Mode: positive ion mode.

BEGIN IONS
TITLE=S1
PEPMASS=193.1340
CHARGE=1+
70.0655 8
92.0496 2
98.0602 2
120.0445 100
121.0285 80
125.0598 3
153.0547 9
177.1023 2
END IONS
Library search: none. No formula scored well. Fragments with one fitting formula: 70.0655 C4H8N+. Eluted at 42 s.

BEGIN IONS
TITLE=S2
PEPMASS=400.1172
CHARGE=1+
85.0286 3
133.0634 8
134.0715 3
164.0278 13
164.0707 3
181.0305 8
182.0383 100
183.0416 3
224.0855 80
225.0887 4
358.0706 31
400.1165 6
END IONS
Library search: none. Formula candidates: C16H22N3O7S+, score 0.43. Precursor loses C3H6 to 358.0706, C6H8O6 to 224.0855. Eluted at 35 s.

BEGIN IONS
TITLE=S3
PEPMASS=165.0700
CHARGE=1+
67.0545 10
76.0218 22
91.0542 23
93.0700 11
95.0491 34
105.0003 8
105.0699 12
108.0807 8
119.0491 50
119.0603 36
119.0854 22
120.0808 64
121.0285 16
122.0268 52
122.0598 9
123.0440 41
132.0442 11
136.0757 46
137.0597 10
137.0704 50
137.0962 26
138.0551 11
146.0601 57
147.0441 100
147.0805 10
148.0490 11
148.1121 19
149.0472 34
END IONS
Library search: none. No formula scored well. Eluted at 52 s.

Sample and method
Species: Homo sapiens
MS platform: Q Exactive
Clinical group: healthy
Extract: methanol
Method: C18 positive ESI, Q Exactive
Material: urine
Project: Amerindians UrbanizationGradient
Accession: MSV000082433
